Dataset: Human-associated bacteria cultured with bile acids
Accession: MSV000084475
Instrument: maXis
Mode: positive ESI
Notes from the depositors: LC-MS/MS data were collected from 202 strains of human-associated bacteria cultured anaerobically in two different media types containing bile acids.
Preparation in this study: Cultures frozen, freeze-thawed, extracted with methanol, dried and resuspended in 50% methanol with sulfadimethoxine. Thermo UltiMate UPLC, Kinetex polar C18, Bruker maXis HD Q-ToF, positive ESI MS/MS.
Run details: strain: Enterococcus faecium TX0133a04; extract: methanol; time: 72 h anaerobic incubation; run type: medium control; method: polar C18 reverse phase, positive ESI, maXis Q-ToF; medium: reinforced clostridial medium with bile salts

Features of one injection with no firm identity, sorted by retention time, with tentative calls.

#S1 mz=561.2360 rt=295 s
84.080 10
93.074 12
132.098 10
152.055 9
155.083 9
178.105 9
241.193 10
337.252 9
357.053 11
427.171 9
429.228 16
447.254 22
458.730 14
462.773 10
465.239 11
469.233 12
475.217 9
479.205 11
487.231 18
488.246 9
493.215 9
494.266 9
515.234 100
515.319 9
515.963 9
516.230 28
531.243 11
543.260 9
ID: Best ion formula, uncertain: C29H37O11+. This scan alone may not settle the call.

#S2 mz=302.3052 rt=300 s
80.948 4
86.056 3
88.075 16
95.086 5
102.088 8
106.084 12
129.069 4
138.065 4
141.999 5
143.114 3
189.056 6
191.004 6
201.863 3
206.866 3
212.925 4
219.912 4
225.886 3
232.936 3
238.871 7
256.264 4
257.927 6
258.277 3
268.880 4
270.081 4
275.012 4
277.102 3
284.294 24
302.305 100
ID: Composition C18H40NO2+; not identified further.

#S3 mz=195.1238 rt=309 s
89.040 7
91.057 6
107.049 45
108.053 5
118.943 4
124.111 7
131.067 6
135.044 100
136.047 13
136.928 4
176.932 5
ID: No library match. Formula: undetermined. By mass alone: 124.111 C8H14N+.

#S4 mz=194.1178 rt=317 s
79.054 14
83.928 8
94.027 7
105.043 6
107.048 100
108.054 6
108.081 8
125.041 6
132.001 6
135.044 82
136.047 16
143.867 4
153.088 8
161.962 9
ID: Best ion formula, uncertain: C11H16NO2+. This scan alone may not settle the call.
Peak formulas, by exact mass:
  79.054 C6H7+
  107.048 C7H7O+ (loss of C4H9NO)
  108.081 C7H10N+ (loss of C4H6O2)
  135.044 C8H7O2+ (loss of C3H9N)

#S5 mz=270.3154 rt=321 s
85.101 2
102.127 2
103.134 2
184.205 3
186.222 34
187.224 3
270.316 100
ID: Composition C18H40N+; not identified further. Likely class: Organonitrogen compounds. This scan alone may not settle the call.
Peak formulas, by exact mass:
  85.101 C6H13+
  102.127 C6H16N+
  184.205 C12H26N+ (loss of C6H14)
  186.222 C12H28N+ (loss of C6H12)
  270.316 C18H40N+ (precursor)

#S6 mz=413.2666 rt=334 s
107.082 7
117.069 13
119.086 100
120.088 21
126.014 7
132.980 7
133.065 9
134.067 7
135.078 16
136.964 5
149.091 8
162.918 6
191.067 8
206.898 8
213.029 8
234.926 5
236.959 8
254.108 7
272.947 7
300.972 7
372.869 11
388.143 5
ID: [M+Na]+ of C24H38O4; a weak lead is 7alpha-hydroxy-3-oxo-5beta-cholan-24-oate, CC(CCC(=O)O)C1CCC2C3C(O)CC4CC(=O)CCC4(C)C3CCC12C or something close to it. This scan alone may not settle the call.
Peak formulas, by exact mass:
  117.069 C9H9+
  119.086 C9H11+
  133.065 C9H9O+
  135.078 C7H12NaO+
Ranked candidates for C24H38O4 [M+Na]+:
  7alpha-hydroxy-3-oxo-5beta-cholan-24-oate, CC(CCC(=O)O)C1CCC2C3C(O)CC4CC(=O)CCC4(C)C3CCC12C, p=19%
  CC(CCC(=O)O)C1CCC2C3CC(=O)C4CC(O)CCC4(C)C3CCC12C, p=12%
  Apocholic acid, CC(CCC(=O)O)C1CCC2=C3CCC4CC(O)CCC4(C)C3CC(O)C21C, p=10%
  3beta-Hydroxy-11-oxo-5beta-cholan-24-oic Acid, CC(CCC(=O)O)C1CCC2C3CCC4CC(O)CCC4(C)C3C(=O)CC12C, p=5%
  not listed, p=54%

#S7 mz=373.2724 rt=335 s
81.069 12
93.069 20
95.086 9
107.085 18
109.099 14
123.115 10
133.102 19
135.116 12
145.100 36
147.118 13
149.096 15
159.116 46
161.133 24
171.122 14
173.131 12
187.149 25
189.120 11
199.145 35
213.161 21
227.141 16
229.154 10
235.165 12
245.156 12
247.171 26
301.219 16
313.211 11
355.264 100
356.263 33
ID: Best ion formula, uncertain: C24H37O3+. Likely class: Steroids and steroid derivatives.
Peak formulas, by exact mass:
  81.069 C6H9+
  93.069 C7H9+
  95.086 C7H11+
  107.085 C8H11+
  133.102 C10H13+
  135.116 C10H15+
  149.096 C10H13O+
  159.116 C12H15+
  161.133 C12H17+
  187.149 C14H19+
  355.264 C24H35O2+ (loss of H2O)

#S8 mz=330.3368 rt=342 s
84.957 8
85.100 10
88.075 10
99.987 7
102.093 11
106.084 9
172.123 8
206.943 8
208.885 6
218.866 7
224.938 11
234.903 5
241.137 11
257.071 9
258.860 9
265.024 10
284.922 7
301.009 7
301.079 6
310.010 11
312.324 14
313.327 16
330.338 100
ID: Best ion formula, uncertain: C20H44NO2+.

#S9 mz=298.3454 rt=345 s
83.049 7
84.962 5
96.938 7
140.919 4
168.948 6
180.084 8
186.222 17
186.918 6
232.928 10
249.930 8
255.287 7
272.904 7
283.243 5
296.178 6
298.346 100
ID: Composition C20H44N+; not identified further. This scan alone may not settle the call.

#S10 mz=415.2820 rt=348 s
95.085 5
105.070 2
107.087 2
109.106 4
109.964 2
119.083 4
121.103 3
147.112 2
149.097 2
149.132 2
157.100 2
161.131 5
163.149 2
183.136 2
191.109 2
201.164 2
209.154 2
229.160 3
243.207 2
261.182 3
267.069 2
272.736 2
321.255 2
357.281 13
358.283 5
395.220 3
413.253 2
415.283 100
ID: Composition C24H40NaO4+; not identified further.

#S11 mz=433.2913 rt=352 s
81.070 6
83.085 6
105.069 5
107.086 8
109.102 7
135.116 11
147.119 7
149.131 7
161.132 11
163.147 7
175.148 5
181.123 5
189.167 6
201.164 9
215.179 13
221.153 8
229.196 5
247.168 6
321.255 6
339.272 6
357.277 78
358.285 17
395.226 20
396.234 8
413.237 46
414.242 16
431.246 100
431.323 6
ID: Composition C24H42NaO5+; not identified further. This ion alone may not settle the call. Some main peaks are unassigned, so the spectrum may be mixed.

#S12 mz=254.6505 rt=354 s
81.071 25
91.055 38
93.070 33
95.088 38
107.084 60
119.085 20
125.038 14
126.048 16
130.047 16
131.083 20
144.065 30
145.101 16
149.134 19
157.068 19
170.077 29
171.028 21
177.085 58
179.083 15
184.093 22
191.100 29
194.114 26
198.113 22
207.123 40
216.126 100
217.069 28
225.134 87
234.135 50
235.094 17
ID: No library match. Formula: undetermined.

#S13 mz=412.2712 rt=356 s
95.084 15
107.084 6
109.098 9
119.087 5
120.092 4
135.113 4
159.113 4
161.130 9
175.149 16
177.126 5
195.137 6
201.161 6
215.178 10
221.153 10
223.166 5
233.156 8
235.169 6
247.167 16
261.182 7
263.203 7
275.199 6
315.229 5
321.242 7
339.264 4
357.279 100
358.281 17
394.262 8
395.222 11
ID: Best ion formula, uncertain: C22H38NO6+. This scan alone may not settle the call. Some main peaks are unassigned, so the spectrum may be mixed.

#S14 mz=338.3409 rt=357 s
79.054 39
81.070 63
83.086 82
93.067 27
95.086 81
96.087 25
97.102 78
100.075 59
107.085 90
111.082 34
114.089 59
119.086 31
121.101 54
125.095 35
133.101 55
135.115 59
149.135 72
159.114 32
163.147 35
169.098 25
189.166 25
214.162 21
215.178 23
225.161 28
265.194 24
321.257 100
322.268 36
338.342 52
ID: Best ion formula, uncertain: C22H44NO+.

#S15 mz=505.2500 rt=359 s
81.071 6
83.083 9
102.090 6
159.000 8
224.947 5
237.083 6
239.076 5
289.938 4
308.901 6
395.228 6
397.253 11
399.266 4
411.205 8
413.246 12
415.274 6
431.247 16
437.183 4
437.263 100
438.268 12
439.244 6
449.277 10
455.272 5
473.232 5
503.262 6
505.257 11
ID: Best ion formula, uncertain: C25H37N4O5S+. This scan alone may not settle the call. Some main peaks are unassigned, so the spectrum may be mixed.

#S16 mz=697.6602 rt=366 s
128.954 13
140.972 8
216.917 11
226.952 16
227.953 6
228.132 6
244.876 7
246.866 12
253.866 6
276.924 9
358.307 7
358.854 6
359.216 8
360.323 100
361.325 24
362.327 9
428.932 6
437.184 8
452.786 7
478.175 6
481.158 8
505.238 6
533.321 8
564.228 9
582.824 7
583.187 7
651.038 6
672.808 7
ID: Best ion formula, uncertain: C44H86N2NaO2+. This scan alone may not settle the call.
Peak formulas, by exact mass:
  358.307 C22H41NNaO+
  360.323 C22H43NNaO+

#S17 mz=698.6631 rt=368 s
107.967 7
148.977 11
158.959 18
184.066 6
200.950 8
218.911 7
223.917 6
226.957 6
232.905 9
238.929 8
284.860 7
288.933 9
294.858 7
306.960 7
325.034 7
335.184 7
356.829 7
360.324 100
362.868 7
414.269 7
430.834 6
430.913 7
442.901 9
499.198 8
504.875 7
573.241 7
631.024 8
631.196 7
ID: Likely inorganic or metal-containing ion.

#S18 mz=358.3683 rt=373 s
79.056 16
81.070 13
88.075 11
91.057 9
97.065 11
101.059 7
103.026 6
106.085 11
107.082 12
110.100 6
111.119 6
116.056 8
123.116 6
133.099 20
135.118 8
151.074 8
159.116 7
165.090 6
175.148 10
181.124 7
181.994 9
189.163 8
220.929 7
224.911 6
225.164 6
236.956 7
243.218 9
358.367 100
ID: Best ion formula, uncertain: C22H48NO2+. This scan alone may not settle the call.

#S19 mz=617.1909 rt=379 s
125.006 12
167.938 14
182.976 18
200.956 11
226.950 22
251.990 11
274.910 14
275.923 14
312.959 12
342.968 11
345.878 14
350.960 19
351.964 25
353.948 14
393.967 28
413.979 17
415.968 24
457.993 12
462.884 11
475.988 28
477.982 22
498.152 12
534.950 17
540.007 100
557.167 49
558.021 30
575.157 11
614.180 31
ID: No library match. Formula: undetermined. Mass differences fit C2H4O2 to 557.167.
